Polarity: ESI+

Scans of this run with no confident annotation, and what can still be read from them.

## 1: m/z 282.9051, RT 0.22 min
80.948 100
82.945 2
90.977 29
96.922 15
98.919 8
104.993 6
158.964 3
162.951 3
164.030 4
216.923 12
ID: Likely inorganic or metal-containing ion. Confidence 0.80.

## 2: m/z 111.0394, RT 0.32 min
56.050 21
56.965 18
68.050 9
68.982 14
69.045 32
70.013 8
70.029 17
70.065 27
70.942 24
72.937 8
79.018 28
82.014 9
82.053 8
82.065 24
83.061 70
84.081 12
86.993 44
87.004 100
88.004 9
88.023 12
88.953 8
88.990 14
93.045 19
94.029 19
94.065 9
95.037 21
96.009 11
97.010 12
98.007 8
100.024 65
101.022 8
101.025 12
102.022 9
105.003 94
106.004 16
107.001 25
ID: No confident formula. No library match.

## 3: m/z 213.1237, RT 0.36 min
62.982 2
70.065 100 C4H8N+ (loss of C6H9NO3)
71.069 6
72.081 3
82.945 6
88.076 5 C4H10NO+ (loss of C6H7NO2)
96.922 5
100.112 2
113.964 2
116.071 26 C5H10NO2+ (loss of C5H7NO)
117.074 2
128.951 3
149.940 3
213.124 39 C10H17N2O3+ (precursor)
ID: C10H17N2O3+; most likely C10H16N2O3 as [M+H]+. No structure assigned. Class: Carboxylic acids and derivatives. A better scan would help confirm this. Confidence 0.91.
Ranked candidates for C10H16N2O3 [M+H]+: Pro-Pro, O=C(O)C1CCCN1C(=O)C1CCCN1 0.48; none of these 0.52

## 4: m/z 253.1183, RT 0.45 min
53.064 4
62.985 3
65.081 3
80.948 52
82.945 4
87.044 4 C4H7O2+ (loss of C8H10N2O2)
90.977 6
107.119 3
120.081 100 C8H10N+ (loss of C4H7NO4)
121.085 9
199.939 3
253.120 4 C12H17N2O4+ (precursor)
ID: Likely H-Phe-Ser-OH, NC(Cc1ccccc1)C(=O)NC(CO)C(=O)O or a close isomer (C12H16N2O4, [M+H]+). Class: Carboxylic acids and derivatives. Confidence 0.73.
Ranked candidates for C12H16N2O4 [M+H]+: H-Phe-Ser-OH, NC(Cc1ccccc1)C(=O)NC(CO)C(=O)O 0.73; none of these 0.27

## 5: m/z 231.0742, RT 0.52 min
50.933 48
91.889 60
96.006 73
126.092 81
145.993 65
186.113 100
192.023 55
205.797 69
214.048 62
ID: Ion formula probably C10H12N2NaO3+.

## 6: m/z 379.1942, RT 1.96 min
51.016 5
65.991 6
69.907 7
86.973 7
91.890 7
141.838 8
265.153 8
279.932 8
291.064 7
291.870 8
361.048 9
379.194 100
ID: Ion formula C15H32NaO9+; adduct and structure open. Another ion of the same compound would help confirm this.

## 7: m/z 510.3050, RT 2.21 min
66.917 5
86.097 11 C5H12N+
91.890 9
105.134 5
106.054 6
110.071 100 C5H8N3+
139.980 5
167.985 7
178.134 22 C10H16N3+
210.177 6
223.156 46 C11H19N4O+
224.159 9
251.150 59
253.298 7
290.162 12 C14H20N5O2+
308.171 7
313.074 6
421.255 10 C20H33N6O4+ (loss of C3H7NO2)
429.049 6
ID: Tentatively CC(C)CC(NC(=O)CNC(=O)C(CC(C)C)NC(=O)C(N)Cc1cnc[nH]1)C(=O)NC(C)C(=O)O or a related isomer (C23H39N7O6, [M+H]+). Class: Polypeptides. Confidence 0.52.
Ranked candidates for C23H39N7O6 [M+H]+: CC(C)CC(NC(=O)CNC(=O)C(CC(C)C)NC(=O)C(N)Cc1cnc[nH]1)C(=O)NC(C)C(=O)O 0.32; CCC(C)C(NC(=O)C(N)Cc1cnc[nH]1)C(=O)NCC(=O)NC(CC(C)C)C(=O)NC(C)C(=O)O (in silico) 0.03; none of these 0.65

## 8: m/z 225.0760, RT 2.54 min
58.066 19
60.081 12
76.944 5
79.047 5
79.054 21 C6H7+ (loss of C5H6O5)
80.948 8
84.088 5
90.977 87
91.054 6 C7H7+ (loss of C4H6O5)
93.070 58 C7H9+ (loss of C4H4O5)
94.073 11
95.086 7 C7H11+ (loss of C4H2O5)
100.113 5
109.925 5
113.964 6
115.021 6
116.043 5
119.049 5 C8H7O+ (loss of C3H6O4)
121.065 32 C8H9O+ (loss of C3H4O4)
122.069 5
158.964 6
159.970 6
162.008 7
165.055 92 C9H9O3+ (loss of C2H4O2)
166.059 10
179.071 100 C10H11O3+ (loss of CH2O2)
180.073 11
207.066 13 C11H11O4+ (loss of H2O)
225.076 28 C11H13O5+ (precursor)
ID: C11H13O5+; most likely C11H12O5 as [M+H]+. No structure assigned. Confidence 0.89.

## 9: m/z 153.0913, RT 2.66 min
51.941 12
55.055 9 C4H7+ (loss of C5H6O2)
67.055 19 C5H7+ (loss of C4H6O2)
72.938 16
79.054 15 C6H7+ (loss of C3H6O2)
81.070 16 C6H9+ (loss of C3H4O2)
83.049 9 C5H7O+ (loss of C4H6O)
83.086 17 C6H11+ (loss of C3H2O2)
83.930 8
84.012 9
88.990 14
90.948 10
91.054 7 C7H7+ (loss of C2H6O2)
93.070 16 C7H9+ (loss of C2H4O2)
95.049 10 C6H7O+ (loss of C3H6O)
102.022 40
103.956 10
107.001 14
107.086 100 C8H11+ (loss of CH2O2)
108.089 8
109.065 8 C7H9O+ (loss of C2H4O)
109.101 54 C8H13+ (loss of CO2)
111.081 29 C7H11O+ (loss of C2H2O)
112.006 18
113.060 13 C6H9O2+ (loss of C3H4)
113.964 58
120.033 10
125.096 57 C8H13O+ (loss of CO)
126.972 7
130.017 83
131.975 12
135.044 9
135.081 13 C9H11O+ (loss of H2O)
148.028 10
148.881 8
153.091 31 C9H13O2+ (precursor)
ID: C9H13O2+; most likely C9H12O2 as [M+H]+. No structure assigned. Confidence 0.76.

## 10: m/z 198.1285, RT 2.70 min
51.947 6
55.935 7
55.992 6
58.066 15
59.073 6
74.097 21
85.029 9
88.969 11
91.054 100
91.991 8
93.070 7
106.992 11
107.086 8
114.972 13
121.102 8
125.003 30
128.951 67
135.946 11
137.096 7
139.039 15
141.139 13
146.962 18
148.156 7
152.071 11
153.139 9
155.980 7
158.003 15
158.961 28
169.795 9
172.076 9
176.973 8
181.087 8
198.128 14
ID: Ion formula probably C14H16N+. Much of the strong signal is not assigned to this ion.

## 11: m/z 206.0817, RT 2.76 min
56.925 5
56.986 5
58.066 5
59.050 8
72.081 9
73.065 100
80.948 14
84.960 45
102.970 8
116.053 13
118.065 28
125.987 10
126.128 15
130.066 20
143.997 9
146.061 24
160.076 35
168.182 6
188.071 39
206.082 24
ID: Likely Indolelactic acid, O=C(O)C(O)Cc1c[nH]c2ccccc12 (C11H11NO3, [M+H]+).

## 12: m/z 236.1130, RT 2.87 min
57.034 9 C3H5O+ (loss of C6H13NO5)
61.029 2
72.081 2
86.097 20
117.055 4 C5H9O3+ (loss of C4H9NO3)
126.128 15
159.065 100 C7H11O4+ (loss of C2H7NO2)
160.069 7
ID: Likely triacetin, CC(=O)OCC(COC(C)=O)OC(C)=O (C9H14O6, [M+NH4]+). Confidence 0.82.
Ranked candidates for C9H14O6 [M+NH4]+: triacetin, CC(=O)OCC(COC(C)=O)OC(C)=O 0.82; none of these 0.18

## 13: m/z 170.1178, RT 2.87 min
72.081 3
89.071 3
93.070 3
95.086 4
100.112 28 C6H14N+ (loss of C3H2O2)
110.097 11 C7H12N+ (loss of C2H4O2)
113.108 4
120.081 4
125.097 2
125.108 3
138.092 100 C8H12NO+ (loss of CH4O)
139.095 9
142.147 12
148.977 3
152.107 3
153.091 3
170.118 36 C9H16NO2+ (precursor)
ID: C9H16NO2+; most likely C9H15NO2 as [M+H]+. No structure assigned. Confidence 0.80.

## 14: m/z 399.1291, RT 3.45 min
62.069 6
64.978 5
69.070 7 C5H9+
71.086 7 C5H11+
73.029 11 C3H5O2+
80.055 9
80.948 6
85.028 8 C4H5O2+
87.044 7 C4H7O2+
87.081 11 C5H11O+
89.060 100 C4H9O2+
91.889 10
97.008 6
102.068 13
111.044 9 C6H7O2+
121.945 6
129.055 6 C6H9O3+
131.107 16 C7H15O2+
133.086 45 C6H13O3+
155.099 6
175.070 6
177.112 18 C8H17O4+
181.086 93 C10H13O3+
182.089 8
201.994 6
223.096 16 C12H15O4+ (loss of C6H8O6)
339.107 8 C16H19O8+ (loss of C2H4O2)
ID: Ion formula C18H23O10+; adduct and structure open. A better scan would help confirm this. Confidence 0.92.

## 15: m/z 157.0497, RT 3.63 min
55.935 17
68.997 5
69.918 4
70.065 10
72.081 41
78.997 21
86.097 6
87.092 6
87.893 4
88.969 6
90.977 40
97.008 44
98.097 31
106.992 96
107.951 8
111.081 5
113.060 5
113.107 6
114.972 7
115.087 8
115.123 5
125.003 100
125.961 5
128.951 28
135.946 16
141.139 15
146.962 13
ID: By mass alone: 113.060 C6H9O2+. No confident formula. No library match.

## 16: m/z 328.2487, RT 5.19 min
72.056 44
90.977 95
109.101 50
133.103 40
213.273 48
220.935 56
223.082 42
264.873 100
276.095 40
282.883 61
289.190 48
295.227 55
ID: Ion formula probably C18H34NO4+. Much of the strong signal is not assigned to this ion.

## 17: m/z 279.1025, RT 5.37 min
57.070 7
64.978 32
80.948 100
81.070 7 C6H9+ (loss of C12H6O3)
82.945 23
89.030 7
90.977 20
120.057 8
124.022 7
149.024 30 C8H5O3+ (loss of C10H10)
167.086 33 C13H11+ (loss of C5H4O3)
195.081 36 C14H11O+ (loss of C4H4O2)
211.032 8
219.175 19
223.076 75 C15H11O2+ (loss of C3H4O)
224.079 12
233.060 21 C16H9O2+ (loss of C2H6O)
234.195 8
250.872 8
251.070 47 C16H11O3+ (loss of C2H4)
ID: Ion formula probably C18H15O3+. Confidence 0.57.
